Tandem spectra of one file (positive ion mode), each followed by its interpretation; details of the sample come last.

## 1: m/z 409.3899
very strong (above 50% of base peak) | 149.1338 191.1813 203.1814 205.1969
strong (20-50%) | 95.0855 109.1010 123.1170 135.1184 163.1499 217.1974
Possibly a dimer of the ion at 205.1969. By mass alone: 149.1338 C11H17+, 135.1184 C10H15+. RT 1123 s.

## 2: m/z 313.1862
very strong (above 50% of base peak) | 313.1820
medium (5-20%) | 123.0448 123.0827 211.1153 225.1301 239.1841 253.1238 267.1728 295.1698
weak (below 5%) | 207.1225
Losses from the precursor: C2H2O3 to 239.1841. RT 1144 s.

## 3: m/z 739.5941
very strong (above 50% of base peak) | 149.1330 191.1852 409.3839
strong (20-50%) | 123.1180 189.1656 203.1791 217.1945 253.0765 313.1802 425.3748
By mass alone: 149.1330 C11H17+, 123.1180 C9H15+. RT 1138 s.

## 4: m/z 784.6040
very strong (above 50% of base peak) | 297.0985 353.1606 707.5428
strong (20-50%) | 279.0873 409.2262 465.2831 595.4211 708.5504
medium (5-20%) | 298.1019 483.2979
Tentative composition C48H82NO7+. A better scan would help confirm this. RT 1135 s.
Peaks: 708.5504 C45H74NO5+ (loss of C3H8O2) | 465.2831 C26H41O7+ | 353.1606 C18H25O7+ | 279.0873 C14H15O6+

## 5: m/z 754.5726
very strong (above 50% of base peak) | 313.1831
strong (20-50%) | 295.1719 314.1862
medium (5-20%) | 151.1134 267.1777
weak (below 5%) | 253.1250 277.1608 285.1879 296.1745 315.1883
Ranked ion formulas (unconfirmed): C43H81NO7P+ (score 0.24, explains 98%). RT 1144 s.

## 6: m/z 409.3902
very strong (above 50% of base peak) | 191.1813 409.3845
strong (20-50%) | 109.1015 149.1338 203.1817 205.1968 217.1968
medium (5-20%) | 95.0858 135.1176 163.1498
Possibly a dimer of the ion at 205.1968. By mass alone: 149.1338 C11H17+, 135.1176 C10H15+, 109.1015 C8H13+. RT 1132 s.

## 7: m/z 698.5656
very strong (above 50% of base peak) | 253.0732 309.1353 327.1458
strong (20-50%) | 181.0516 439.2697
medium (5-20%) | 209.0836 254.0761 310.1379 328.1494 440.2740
Tentative composition C40H76NO8+. RT 1133 s.

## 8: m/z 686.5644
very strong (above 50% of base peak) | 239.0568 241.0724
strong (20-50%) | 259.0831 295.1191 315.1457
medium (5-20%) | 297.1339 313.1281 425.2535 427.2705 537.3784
Tentative composition C39H76NO8+. RT 1121 s.

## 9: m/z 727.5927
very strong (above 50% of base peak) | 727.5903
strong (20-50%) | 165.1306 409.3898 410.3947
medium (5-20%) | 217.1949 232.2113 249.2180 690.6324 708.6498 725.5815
Tentative composition C46H79O6+. This ion alone may not settle the call. RT 1117 s.

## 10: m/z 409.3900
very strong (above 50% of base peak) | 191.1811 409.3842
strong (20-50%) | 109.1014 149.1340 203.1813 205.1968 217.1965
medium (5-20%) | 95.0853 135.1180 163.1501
Possibly a dimer of the ion at 205.1968. By mass alone: 149.1340 C11H17+, 135.1180 C10H15+. RT 1139 s.

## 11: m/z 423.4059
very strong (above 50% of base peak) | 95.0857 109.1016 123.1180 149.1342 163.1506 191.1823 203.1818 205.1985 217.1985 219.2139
By mass alone: 123.1180 C9H15+, 109.1016 C8H13+. RT 1111 s.

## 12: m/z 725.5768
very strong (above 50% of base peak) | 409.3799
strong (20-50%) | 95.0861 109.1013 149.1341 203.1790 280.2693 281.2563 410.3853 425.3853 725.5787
By mass alone: 149.1341 C11H17+, 95.0861 C7H11+. RT 1108 s.

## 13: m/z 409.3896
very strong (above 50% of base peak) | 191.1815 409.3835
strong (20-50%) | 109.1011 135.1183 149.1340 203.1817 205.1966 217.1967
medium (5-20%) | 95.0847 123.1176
Possibly a dimer of the ion at 205.1966. By mass alone: 149.1340 C11H17+, 135.1183 C10H15+, 123.1176 C9H15+. RT 1124 s.

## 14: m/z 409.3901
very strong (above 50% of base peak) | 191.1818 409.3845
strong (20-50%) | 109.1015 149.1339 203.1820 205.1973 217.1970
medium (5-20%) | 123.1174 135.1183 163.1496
Possibly a dimer of the ion at 205.1973. By mass alone: 163.1496 C12H19+, 149.1339 C11H17+, 135.1183 C10H15+, 123.1174 C9H15+, 109.1015 C8H13+. RT 1130 s.

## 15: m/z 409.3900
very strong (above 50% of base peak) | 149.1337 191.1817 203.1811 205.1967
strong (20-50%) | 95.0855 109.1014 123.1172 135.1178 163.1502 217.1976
Possibly a dimer of the ion at 205.1967. By mass alone: 149.1337 C11H17+, 135.1178 C10H15+, 123.1172 C9H15+. RT 1127 s.

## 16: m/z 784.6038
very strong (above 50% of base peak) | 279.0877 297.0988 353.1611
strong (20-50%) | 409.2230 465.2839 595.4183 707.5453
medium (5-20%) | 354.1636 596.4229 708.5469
Tentative composition C48H82NO7+. A better scan would help confirm this. RT 1134 s.
Peaks: 465.2839 C26H41O7+ | 409.2230 C22H33O7+ | 353.1611 C18H25O7+ | 279.0877 C14H15O6+

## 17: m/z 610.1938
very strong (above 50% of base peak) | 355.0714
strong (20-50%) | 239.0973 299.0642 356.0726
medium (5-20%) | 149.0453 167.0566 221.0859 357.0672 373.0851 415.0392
Likely siloxane background ion. RT 1138 s.

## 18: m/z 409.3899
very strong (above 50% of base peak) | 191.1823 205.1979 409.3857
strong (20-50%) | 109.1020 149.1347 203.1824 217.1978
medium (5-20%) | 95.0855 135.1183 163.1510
Possibly a dimer of the ion at 205.1979. By mass alone: 135.1183 C10H15+, 109.1020 C8H13+. RT 1110 s.

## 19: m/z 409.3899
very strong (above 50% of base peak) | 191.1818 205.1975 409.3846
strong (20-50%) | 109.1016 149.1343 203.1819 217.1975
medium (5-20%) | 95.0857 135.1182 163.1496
Possibly a dimer of the ion at 205.1975. By mass alone: 163.1496 C12H19+, 135.1182 C10H15+, 109.1016 C8H13+. RT 1109 s.

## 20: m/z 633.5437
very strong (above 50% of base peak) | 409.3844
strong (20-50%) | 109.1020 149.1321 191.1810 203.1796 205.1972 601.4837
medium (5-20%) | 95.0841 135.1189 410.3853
Tentative composition C40H73O5+. A better scan would help confirm this. Some main peaks are unassigned, so the spectrum may be mixed. RT 1126 s.

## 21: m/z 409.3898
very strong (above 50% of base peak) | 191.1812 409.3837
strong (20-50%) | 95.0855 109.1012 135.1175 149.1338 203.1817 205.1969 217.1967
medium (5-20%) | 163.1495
Possibly a dimer of the ion at 205.1969. By mass alone: 163.1495 C12H19+, 149.1338 C11H17+, 135.1175 C10H15+. RT 1125 s.

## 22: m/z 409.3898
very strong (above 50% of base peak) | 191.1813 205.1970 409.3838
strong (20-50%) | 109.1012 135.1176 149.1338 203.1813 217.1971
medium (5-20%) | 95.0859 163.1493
Possibly a dimer of the ion at 205.1970. By mass alone: 163.1493 C12H19+, 149.1338 C11H17+, 135.1176 C10H15+, 95.0859 C7H11+. RT 1121 s.

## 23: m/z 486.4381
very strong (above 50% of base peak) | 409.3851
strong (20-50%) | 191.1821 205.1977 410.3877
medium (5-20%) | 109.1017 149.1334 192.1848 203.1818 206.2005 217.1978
By mass alone: 149.1334 C11H17+, 109.1017 C8H13+. RT 1143 s.

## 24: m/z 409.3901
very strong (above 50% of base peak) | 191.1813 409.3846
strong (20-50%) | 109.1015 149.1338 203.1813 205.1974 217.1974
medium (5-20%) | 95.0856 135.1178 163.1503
Possibly a dimer of the ion at 205.1974. By mass alone: 149.1338 C11H17+, 135.1178 C10H15+, 109.1015 C8H13+. RT 1129 s.

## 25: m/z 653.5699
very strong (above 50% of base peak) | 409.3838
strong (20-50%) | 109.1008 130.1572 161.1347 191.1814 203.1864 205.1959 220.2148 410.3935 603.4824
By mass alone: 130.1572 C8H20N+. RT 1141 s.

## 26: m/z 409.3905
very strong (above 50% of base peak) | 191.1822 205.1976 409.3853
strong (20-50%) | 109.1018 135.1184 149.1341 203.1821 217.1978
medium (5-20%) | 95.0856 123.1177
Possibly a dimer of the ion at 205.1976. By mass alone: 135.1184 C10H15+, 123.1177 C9H15+, 109.1018 C8H13+. RT 1146 s.

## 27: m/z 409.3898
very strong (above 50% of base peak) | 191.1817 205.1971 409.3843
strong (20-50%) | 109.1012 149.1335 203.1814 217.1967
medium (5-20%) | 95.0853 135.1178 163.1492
Possibly a dimer of the ion at 205.1971. By mass alone: 163.1492 C12H19+, 149.1335 C11H17+, 135.1178 C10H15+. RT 1108 s.

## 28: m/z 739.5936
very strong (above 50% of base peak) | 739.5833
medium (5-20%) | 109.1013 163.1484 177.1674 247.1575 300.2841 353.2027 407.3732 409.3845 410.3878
By mass alone: 163.1484 C12H19+. RT 1135 s.

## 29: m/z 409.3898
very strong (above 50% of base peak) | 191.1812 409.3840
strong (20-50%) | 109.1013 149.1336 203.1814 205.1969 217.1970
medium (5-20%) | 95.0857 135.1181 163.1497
Possibly a dimer of the ion at 205.1969. By mass alone: 163.1497 C12H19+, 149.1336 C11H17+, 135.1181 C10H15+. RT 1126 s.

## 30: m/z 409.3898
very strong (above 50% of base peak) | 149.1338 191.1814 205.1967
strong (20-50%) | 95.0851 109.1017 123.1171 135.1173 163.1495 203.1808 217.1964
Possibly a dimer of the ion at 205.1967. By mass alone: 163.1495 C12H19+, 149.1338 C11H17+, 135.1173 C10H15+, 123.1171 C9H15+, 109.1017 C8H13+. RT 1122 s.

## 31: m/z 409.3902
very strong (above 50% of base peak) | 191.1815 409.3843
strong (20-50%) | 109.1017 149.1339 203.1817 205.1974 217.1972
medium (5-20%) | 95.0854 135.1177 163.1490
Possibly a dimer of the ion at 205.1974. By mass alone: 163.1490 C12H19+, 149.1339 C11H17+, 135.1177 C10H15+, 109.1017 C8H13+. RT 1131 s.

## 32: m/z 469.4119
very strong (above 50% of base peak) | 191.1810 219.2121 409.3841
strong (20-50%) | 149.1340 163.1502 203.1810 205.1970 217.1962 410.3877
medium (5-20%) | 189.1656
By mass alone: 149.1340 C11H17+. Ranked ion formulas (unconfirmed): C31H53N2O+ (score 0.12, explains 89%). RT 1136 s.

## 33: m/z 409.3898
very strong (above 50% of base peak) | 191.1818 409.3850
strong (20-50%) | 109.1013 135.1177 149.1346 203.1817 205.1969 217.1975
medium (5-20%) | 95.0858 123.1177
Possibly a dimer of the ion at 205.1969. By mass alone: 135.1177 C10H15+, 123.1177 C9H15+. RT 1128 s.

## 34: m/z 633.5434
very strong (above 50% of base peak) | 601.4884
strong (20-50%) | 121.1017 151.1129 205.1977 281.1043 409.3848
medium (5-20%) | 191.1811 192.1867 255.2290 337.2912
By mass alone: 121.1017 C9H13+. RT 1144 s.

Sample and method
Organism: Euphorbia myrsinites
MS platform: Maxis II q-TOF
Study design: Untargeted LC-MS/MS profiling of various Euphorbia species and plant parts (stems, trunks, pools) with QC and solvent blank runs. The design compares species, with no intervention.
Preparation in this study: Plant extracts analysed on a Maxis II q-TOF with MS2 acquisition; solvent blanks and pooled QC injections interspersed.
Material: stem
Title: Various plant parts
